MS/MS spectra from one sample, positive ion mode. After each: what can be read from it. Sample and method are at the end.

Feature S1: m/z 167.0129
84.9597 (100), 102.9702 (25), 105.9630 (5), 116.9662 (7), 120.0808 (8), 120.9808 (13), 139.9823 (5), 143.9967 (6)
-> Likely inorganic or metal-containing ion. Retention time: 0.1 min.

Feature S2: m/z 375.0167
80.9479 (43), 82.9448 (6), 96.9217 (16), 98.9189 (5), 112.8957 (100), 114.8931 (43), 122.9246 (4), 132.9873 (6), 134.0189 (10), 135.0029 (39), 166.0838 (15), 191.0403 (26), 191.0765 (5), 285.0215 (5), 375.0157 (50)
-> Likely inorganic or metal-containing ion. Retention time: 0.3 min.

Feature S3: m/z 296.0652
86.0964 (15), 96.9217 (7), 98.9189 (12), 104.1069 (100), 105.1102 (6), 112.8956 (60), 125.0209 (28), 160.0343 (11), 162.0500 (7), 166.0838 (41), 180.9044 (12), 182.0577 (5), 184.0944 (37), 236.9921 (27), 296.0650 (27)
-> Composition C8H20KNO6P+; not identified further. A better scan would help confirm this. Retention time: 0.3 min.

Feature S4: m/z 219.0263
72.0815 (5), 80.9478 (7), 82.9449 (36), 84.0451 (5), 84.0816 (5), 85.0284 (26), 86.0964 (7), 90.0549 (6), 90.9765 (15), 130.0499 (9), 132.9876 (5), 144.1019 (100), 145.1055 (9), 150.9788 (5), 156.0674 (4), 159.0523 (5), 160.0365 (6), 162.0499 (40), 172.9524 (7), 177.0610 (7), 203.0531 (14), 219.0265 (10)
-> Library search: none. No confident formula. Low-mass fragments fit 130.0499 C5H8NO3+, 90.0549 C3H8NO2+, 85.0284 C4H5O2+. Retention time: 0.3 min.

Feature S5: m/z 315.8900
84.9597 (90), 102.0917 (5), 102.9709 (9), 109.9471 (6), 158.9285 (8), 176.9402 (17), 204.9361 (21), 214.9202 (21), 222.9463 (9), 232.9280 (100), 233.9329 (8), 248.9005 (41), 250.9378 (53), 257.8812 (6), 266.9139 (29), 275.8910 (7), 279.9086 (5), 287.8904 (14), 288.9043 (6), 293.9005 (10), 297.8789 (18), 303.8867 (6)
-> Likely inorganic or metal-containing ion. Retention time: 0.2 min.

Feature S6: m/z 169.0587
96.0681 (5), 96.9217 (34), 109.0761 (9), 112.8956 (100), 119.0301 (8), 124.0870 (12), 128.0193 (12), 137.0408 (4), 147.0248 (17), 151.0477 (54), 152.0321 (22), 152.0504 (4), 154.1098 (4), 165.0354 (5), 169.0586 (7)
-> Composition C5H10N2NaO3+; not identified further. Much of the strong signal is not assigned to this ion. Retention time: 0.2 min.

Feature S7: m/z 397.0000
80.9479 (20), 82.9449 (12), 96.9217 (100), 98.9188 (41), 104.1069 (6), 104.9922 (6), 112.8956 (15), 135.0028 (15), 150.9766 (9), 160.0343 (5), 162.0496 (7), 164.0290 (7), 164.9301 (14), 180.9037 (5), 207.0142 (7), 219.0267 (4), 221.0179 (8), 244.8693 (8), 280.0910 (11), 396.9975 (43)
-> Likely inorganic or metal-containing ion. A better scan would help confirm this. Retention time: 0.3 min.

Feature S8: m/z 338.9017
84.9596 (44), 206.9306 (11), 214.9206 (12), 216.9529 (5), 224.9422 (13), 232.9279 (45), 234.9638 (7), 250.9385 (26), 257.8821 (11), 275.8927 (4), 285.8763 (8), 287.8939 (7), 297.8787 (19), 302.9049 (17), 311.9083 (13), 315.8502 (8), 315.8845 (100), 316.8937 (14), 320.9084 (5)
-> Likely inorganic or metal-containing ion. Retention time: 0.2 min.

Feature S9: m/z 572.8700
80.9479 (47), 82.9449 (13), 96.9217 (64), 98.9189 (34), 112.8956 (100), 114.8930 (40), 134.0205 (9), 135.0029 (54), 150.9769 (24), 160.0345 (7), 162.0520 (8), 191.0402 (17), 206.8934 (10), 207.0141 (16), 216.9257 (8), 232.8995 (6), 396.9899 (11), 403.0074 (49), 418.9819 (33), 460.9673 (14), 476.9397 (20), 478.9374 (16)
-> Likely inorganic or metal-containing ion. Retention time: 0.3 min.

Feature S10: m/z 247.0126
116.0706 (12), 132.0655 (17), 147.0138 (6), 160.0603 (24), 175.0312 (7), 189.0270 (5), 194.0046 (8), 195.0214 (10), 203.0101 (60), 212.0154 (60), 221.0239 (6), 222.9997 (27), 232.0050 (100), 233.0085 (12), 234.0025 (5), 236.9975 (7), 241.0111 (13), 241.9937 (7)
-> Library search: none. No confident formula. Retention time: 0.2 min.

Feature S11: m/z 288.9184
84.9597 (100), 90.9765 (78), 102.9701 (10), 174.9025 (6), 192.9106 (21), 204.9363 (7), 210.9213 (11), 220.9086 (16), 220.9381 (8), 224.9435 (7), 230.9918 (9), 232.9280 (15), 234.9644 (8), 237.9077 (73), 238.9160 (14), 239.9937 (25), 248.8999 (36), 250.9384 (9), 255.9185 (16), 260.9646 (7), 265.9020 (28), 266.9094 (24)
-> Likely inorganic or metal-containing ion. Retention time: 0.2 min.

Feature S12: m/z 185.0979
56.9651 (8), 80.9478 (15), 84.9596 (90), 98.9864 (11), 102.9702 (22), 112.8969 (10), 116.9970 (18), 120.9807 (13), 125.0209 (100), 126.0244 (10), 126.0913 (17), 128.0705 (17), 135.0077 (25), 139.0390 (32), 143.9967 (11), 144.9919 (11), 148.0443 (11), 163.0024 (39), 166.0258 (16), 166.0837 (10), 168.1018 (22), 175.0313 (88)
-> Tentative composition C7H15NNaO3+. What was isolated is the M+1 isotope of that ion. Retention time: 0.3 min.

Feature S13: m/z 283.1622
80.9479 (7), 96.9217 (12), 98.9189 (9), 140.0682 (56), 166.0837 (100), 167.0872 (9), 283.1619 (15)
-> Ion C12H24N2NaO4+, likely [M+Na]+ of C12H24N2O4; structure open. This ion alone may not settle the call. Retention time: 0.3 min.
Annotated peaks: 283.1619 = precursor; 166.0837 = C7H13NNaO2+; 140.0682 = C5H11NNaO2+

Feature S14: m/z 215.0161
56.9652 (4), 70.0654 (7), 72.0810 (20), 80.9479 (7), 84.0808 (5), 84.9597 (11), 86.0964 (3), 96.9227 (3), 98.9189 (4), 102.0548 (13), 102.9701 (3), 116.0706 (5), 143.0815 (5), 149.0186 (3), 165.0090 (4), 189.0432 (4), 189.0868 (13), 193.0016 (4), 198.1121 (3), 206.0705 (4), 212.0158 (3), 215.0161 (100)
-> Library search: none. No confident formula. Retention time: 0.3 min.

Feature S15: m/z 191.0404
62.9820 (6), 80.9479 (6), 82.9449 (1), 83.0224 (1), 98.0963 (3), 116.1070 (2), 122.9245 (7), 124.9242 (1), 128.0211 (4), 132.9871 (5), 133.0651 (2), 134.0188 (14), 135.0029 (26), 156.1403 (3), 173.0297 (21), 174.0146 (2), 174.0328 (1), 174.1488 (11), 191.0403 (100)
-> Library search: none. No confident formula. Losses from the precursor: H2O to 173.0297. Retention time: 0.3 min.

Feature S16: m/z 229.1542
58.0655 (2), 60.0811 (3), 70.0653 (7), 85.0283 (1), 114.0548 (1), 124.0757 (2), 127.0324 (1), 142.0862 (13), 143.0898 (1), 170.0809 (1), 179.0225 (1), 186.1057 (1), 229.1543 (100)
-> Likely Tmap, CC(C(=O)N1CCCC1C(=O)[O-])[N+](C)(C)C (C11H21N2O3, [M]+). Likely class: Carboxylic acids and derivatives. Retention time: 0.4 min.
Annotated peaks: 229.1543 = precursor; 170.0809 = C8H12NO3+ (C3H9N lost); 142.0862 = C7H12NO2+ (C4H9NO lost); 124.0757 = C7H10NO+; 114.0548 = C5H8NO2+; 85.0283 = C4H5O2+; 70.0653 = C4H8N+ pyrrolinium (proline/pyrrolidine immonium); 60.0811 = C3H10N+ protonated trimethylamine; 58.0655 = C3H8N+
Chance of each structure for C11H20N2O3 [M]+: Tmap, CC(C(=O)N1CCCC1C(=O)[O-])[N+](C)(C)C (0.70); other (0.30)

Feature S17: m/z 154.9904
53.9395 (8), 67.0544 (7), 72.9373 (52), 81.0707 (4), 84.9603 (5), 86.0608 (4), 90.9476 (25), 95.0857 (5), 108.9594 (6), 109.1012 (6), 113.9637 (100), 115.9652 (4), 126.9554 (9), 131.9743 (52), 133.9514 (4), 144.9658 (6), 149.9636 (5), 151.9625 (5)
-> Likely inorganic or metal-containing ion. Retention time: 0.1 min.

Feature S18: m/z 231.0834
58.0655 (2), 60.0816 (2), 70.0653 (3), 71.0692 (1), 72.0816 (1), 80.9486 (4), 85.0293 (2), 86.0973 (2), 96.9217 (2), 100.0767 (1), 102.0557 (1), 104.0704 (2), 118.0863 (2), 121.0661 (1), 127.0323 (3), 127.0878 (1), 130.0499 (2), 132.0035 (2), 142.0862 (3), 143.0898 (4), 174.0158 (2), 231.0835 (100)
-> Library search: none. No confident formula. Retention time: 0.3 min.

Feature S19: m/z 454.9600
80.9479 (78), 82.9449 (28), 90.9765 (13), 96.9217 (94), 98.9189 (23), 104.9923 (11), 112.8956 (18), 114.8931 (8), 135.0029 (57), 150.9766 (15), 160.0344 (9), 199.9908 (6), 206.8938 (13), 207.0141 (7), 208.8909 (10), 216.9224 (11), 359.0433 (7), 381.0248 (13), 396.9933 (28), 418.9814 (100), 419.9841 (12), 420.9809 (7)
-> Likely inorganic or metal-containing ion. Retention time: 0.3 min.

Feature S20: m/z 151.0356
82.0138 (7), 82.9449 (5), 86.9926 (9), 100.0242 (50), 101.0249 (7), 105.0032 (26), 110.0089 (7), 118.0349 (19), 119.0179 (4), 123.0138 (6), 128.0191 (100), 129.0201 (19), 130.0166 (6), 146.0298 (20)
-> Probably not a sample metabolite as such: magnesium adduct ion, MgC5H7N2O2+. Retention time: 0.2 min.

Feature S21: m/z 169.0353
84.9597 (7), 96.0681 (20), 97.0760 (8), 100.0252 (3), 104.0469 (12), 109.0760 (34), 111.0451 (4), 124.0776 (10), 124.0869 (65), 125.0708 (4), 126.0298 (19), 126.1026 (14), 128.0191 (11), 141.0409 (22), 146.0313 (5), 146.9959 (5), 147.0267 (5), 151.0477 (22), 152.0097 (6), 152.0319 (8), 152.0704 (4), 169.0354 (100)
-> Composition C5H5N4O3+; not identified further. Much of the strong signal is not assigned to this ion. Retention time: 0.4 min.

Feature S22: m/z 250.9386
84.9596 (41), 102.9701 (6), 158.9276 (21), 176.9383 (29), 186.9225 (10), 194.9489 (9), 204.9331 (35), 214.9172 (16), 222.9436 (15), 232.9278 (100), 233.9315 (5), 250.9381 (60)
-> Likely inorganic or metal-containing ion. Retention time: 0.2 min.

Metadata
Organism or sample type: Homo sapiens
Acquired on: Q Exactive
Preparation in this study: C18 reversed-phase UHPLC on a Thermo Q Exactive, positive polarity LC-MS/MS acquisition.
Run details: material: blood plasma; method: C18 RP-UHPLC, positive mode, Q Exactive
Title: ONR HumanStudy
